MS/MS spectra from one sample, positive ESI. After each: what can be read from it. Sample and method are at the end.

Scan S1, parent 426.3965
above 30% of base peak: 138.1274 [C9H16N+], 166.1229 [C10H16NO+], 184.1346 [C10H18NO2+], 240.2702 [C16H34N+ (C10H18O3 lost)], 242.2868, 408.3823. 5-30%: 93.0704 [C7H9+], 121.1030, 243.2875, 380.3904 [C25H50NO+ (CH2O2 lost)].
Result: Likely formula C26H51NO3 ([M+H]+, ion C26H52NO3+). Likely class: Fatty Acyls. RT 519 s.
Candidates for C26H51NO3 [M+H]+, with the chance of each: 18% CCCCCCCCCCCCCCCCNC(=O)CCCCCCCCC(=O)O (in silico); 82% not listed

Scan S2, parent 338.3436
above 30% of base peak: 69.0696 [C5H9+], 83.0853 [C6H11+], 95.0857 [C7H11+], 97.1010 [C7H13+], 114.0914 [C6H12NO+], 121.1018 [C9H13+], 135.1179 [C10H15+], 149.1323 [C11H17+ (C11H27NO lost)], 303.3059 [C22H39+ (H2O + NH3 lost)], 338.3422 [precursor].
Result: Likely formula C22H43NO ([M+H]+, ion C22H44NO+). Likely class: Fatty Acyls. RT 550 s.

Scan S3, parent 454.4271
above 30% of base peak: 138.1284 [C9H16N+], 166.1238 [C10H16NO+], 184.1348 [C10H18NO2+], 270.3177 [C18H40N+ (C10H16O3 lost)]. 5-30%: 139.1295, 167.1283, 268.2997 [C18H38N+ (C10H18O3 lost)], 271.3196, 408.4232 [C27H54NO+ (CH2O2 lost)], 436.4146 [C28H54NO2+ (H2O lost)].
Result: [M+H]+ of C28H55NO3; a weak lead is 10-(octadecylamino)-10-oxodecanoic acid, CCCCCCCCCCCCCCCCCCNC(=O)CCCCCCCCC(=O)O or something close to it. Likely class: Fatty Acyls. RT 551 s.
Candidates for C28H55NO3 [M+H]+, with the chance of each: 69% 10-(octadecylamino)-10-oxodecanoic acid, CCCCCCCCCCCCCCCCCCNC(=O)CCCCCCCCC(=O)O; 31% not listed

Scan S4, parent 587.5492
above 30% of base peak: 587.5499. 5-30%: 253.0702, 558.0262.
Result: The ion is C36H72N2NaO2+. Another ion of the same compound would help confirm this. RT 578 s.

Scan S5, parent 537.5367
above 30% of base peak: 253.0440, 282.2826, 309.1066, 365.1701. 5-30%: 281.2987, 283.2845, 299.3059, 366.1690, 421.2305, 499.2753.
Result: The ion is C34H69N2O2+. Some main peaks are unassigned, so the spectrum may be mixed. RT 582 s.

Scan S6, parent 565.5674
above 30% of base peak: 282.2806 [C18H36NO+], 310.3123 [C20H40NO+]. 5-30%: 281.2964 [C18H37N2+], 283.2846, 299.3070 [C18H39N2O+], 309.3278 [C20H41N2+], 311.3154, 327.3386 [C20H43N2O+], 328.3418, 565.5679 [precursor].
Result: [M+H]+ of C36H72N2O2; probably N-[2-(hexadecanoylamino)ethyl]octadecanamide, CCCCCCCCCCCCCCCCCC(=O)NCCNC(=O)CCCCCCCCCCCCCCC or a near isomer. Likely class: Fatty Acyls. RT 583 s.
Candidates for C36H72N2O2 [M+H]+, with the chance of each: 73% N-[2-(hexadecanoylamino)ethyl]octadecanamide, CCCCCCCCCCCCCCCCCC(=O)NCCNC(=O)CCCCCCCCCCCCCCC; 27% not listed

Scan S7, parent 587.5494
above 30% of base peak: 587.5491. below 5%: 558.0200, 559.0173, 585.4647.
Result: The ion is C36H72N2NaO2+. Another ion of the same compound would help confirm this. RT 584 s.

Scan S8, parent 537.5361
above 30% of base peak: 282.2810 [C18H36NO+]. 5-30%: 267.0009, 281.2950 [C18H37N2+], 283.2845, 285.0129, 299.3076 [C18H39N2O+], 318.7944, 355.0668, 408.7927, 426.8002.
Result: [M+H]+ of C34H68N2O2; a weak lead is N-[2-(hexadecanoylamino)ethyl]hexadecanamide, CCCCCCCCCCCCCCCC(=O)NCCNC(=O)CCCCCCCCCCCCCCC or something close to it. Likely class: Fatty Acyls. RT 606 s.
Candidates for C34H68N2O2 [M+H]+, with the chance of each: 63% N-[2-(hexadecanoylamino)ethyl]hexadecanamide, CCCCCCCCCCCCCCCC(=O)NCCNC(=O)CCCCCCCCCCCCCCC; 37% not listed

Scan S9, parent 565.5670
above 30% of base peak: 282.2807 [C18H36NO+], 310.3118 [C20H40NO+]. 5-30%: 281.2964 [C18H37N2+], 283.2799, 299.3061 [C18H39N2O+], 309.3274 [C20H41N2+], 311.3156, 327.3398 [C20H43N2O+], 565.5662 [precursor]. below 5%: 300.3099.
Result: [M+H]+ of C36H72N2O2; probably N-[2-(hexadecanoylamino)ethyl]octadecanamide, CCCCCCCCCCCCCCCCCC(=O)NCCNC(=O)CCCCCCCCCCCCCCC or a near isomer. Likely class: Fatty Acyls. RT 613 s.
Candidates for C36H72N2O2 [M+H]+, with the chance of each: 73% N-[2-(hexadecanoylamino)ethyl]octadecanamide, CCCCCCCCCCCCCCCCCC(=O)NCCNC(=O)CCCCCCCCCCCCCCC; 27% not listed

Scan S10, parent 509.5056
above 30% of base peak: 254.2487 [C16H32NO+], 282.2799 [C18H36NO+]. 5-30%: 226.2176 [C14H28NO+], 253.2629, 255.2542, 271.2768 [C16H35N2O+], 281.2956 [C18H37N2+], 283.2840, 299.3064 [C18H39N2O+], 310.3109 [C20H40NO+ (C12H25NO lost)].
Result: [M+H]+ of C32H64N2O2; a weak lead is N-[2-(tetradecanoylamino)ethyl]hexadecanamide, CCCCCCCCCCCCCCCC(=O)NCCNC(=O)CCCCCCCCCCCCC or something close to it. Likely class: Fatty Acyls. RT 636 s.
Candidates for C32H64N2O2 [M+H]+, with the chance of each: 50% N-[2-(tetradecanoylamino)ethyl]hexadecanamide, CCCCCCCCCCCCCCCC(=O)NCCNC(=O)CCCCCCCCCCCCC; 50% not listed

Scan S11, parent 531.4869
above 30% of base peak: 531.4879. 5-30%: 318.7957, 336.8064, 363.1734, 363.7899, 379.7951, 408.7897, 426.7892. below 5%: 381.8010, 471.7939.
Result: The ion is C32H64N2NaO2+. Another ion of the same compound would help confirm this. RT 639 s.

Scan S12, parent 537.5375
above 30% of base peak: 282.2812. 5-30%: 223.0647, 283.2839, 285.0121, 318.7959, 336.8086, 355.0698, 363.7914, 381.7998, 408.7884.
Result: [M+H]+ of C34H68N2O2; probably N-[2-(hexadecanoylamino)ethyl]hexadecanamide, CCCCCCCCCCCCCCCC(=O)NCCNC(=O)CCCCCCCCCCCCCCC or a near isomer. Some main peaks are unassigned, so the spectrum may be mixed. RT 639 s.

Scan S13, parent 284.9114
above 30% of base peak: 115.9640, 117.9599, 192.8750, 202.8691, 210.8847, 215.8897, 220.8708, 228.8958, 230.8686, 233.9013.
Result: Likely inorganic or metal-containing ion. RT 650 s.

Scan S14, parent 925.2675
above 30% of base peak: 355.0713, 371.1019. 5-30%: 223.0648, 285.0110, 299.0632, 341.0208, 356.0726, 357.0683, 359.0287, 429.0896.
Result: Likely siloxane background ion. RT 652 s.

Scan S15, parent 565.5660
above 30% of base peak: 209.1182, 237.1127, 282.2803 [C18H36NO+], 310.3135 [C20H40NO+]. 5-30%: 210.1239, 283.2854, 299.3075 [C18H39N2O+], 309.3318, 311.3195, 327.3362 [C20H43N2O+].
Result: [M+H]+ of C36H72N2O2; probably N-[2-(hexadecanoylamino)ethyl]octadecanamide, CCCCCCCCCCCCCCCCCC(=O)NCCNC(=O)CCCCCCCCCCCCCCC or a near isomer. Likely class: Fatty Acyls. RT 657 s.
Candidates for C36H72N2O2 [M+H]+, with the chance of each: 79% N-[2-(hexadecanoylamino)ethyl]octadecanamide, CCCCCCCCCCCCCCCCCC(=O)NCCNC(=O)CCCCCCCCCCCCCCC; 21% not listed

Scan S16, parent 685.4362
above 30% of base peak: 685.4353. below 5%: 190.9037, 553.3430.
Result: Likely siloxane background ion. A better scan would help confirm this. RT 672 s.

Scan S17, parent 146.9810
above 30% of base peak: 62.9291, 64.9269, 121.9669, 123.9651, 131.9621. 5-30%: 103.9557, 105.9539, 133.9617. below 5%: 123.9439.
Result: Likely inorganic or metal-containing ion. RT 673 s.

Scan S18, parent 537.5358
above 30% of base peak: 282.2808 [C18H36NO+]. 5-30%: 281.2967 [C18H37N2+], 283.2831, 299.3069 [C18H39N2O+]. below 5%: 300.3095, 537.5361 [precursor].
Result: [M+H]+ of C34H68N2O2; a weak lead is N-[2-(hexadecanoylamino)ethyl]hexadecanamide, CCCCCCCCCCCCCCCC(=O)NCCNC(=O)CCCCCCCCCCCCCCC or something close to it. Likely class: Fatty Acyls. RT 685 s.
Candidates for C34H68N2O2 [M+H]+, with the chance of each: 68% N-[2-(hexadecanoylamino)ethyl]hexadecanamide, CCCCCCCCCCCCCCCC(=O)NCCNC(=O)CCCCCCCCCCCCCCC; 32% not listed

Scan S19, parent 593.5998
above 30% of base peak: 310.3122 [C20H40NO+]. 5-30%: 309.3282 [C20H41N2+], 311.3166, 327.3376 [C20H43N2O+], 328.3416. below 5%: 90.9761, 593.5974 [precursor].
Result: Tentative composition C38H77N2O2+. This spectrum alone may not be enough to confirm it. RT 710 s.
Candidates for C38H76N2O2 [M+H]+, with the chance of each: 52% CCCCCCCCCCCCCCCCCC(=O)NCCNC(=O)CCCCCCCCCCCCCCCCC; 3% N-(2-aminoethyl)-N-octadecanoyloctadecanamide, CCCCCCCCCCCCCCCCCC(=O)N(CCN)C(=O)CCCCCCCCCCCCCCCCC; 45% not listed

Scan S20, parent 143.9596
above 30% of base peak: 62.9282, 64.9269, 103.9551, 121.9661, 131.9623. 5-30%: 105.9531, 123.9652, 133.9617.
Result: Likely inorganic or metal-containing ion. RT 712 s.

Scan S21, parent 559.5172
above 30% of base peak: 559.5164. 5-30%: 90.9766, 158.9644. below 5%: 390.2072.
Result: Likely inorganic or metal-containing ion. A better scan would help confirm this. RT 715 s.

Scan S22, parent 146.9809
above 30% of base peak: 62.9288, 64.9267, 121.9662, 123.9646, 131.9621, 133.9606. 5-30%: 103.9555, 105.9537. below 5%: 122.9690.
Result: Likely inorganic or metal-containing ion. RT 728 s.

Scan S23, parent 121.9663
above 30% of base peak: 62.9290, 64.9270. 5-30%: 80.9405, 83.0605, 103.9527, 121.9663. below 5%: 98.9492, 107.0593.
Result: Likely inorganic or metal-containing ion. RT 728 s.

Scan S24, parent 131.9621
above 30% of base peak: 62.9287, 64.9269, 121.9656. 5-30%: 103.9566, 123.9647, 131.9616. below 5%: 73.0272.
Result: Likely inorganic or metal-containing ion. RT 728 s.

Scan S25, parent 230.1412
above 30% of base peak: 107.0606 [C6H7N2+ (C6H9N3 lost)], 118.9674, 124.0869 [C6H10N3+ (C6H6N2 lost)], 148.0879 [C8H10N3+ (C4H6N2 lost)], 230.1417 [precursor]. 5-30%: 116.9521, 117.9604, 128.9634, 149.0830 [C7H9N4+ (C5H7N lost)], 172.0898.
Result: Tentative composition C12H16N5+. A better scan would help confirm this. RT 733 s.

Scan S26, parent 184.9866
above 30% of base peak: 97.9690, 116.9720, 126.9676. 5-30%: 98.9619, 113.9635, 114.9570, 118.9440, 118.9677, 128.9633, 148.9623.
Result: Likely inorganic or metal-containing ion. RT 735 s.

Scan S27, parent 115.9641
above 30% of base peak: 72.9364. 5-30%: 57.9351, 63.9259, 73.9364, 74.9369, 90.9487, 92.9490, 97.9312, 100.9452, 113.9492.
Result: Likely inorganic or metal-containing ion. RT 735 s.

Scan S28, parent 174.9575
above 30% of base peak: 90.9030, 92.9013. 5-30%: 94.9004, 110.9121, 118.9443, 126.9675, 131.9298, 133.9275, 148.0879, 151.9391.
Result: Likely inorganic or metal-containing ion. RT 735 s.

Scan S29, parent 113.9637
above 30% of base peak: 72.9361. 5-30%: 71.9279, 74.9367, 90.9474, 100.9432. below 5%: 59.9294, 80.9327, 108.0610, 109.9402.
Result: Likely inorganic or metal-containing ion. RT 736 s.

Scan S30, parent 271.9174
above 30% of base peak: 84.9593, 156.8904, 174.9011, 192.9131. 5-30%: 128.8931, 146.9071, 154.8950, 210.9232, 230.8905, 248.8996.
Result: Likely inorganic or metal-containing ion. RT 742 s.

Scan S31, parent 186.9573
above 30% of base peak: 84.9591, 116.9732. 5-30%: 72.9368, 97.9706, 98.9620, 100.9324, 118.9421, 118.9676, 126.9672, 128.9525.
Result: Likely inorganic or metal-containing ion. RT 744 s.

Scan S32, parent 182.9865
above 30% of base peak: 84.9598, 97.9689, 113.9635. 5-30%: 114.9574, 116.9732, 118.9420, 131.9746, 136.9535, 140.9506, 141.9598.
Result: Likely inorganic or metal-containing ion. RT 746 s.

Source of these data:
Organism or sample type: Acinonyx jubatus
MS platform: maXis
This injection: treatment: Special Beef diet; material: feces; health: healthy
Project: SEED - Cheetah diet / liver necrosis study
Keywords: cheetah, liver, diet, food, fecal
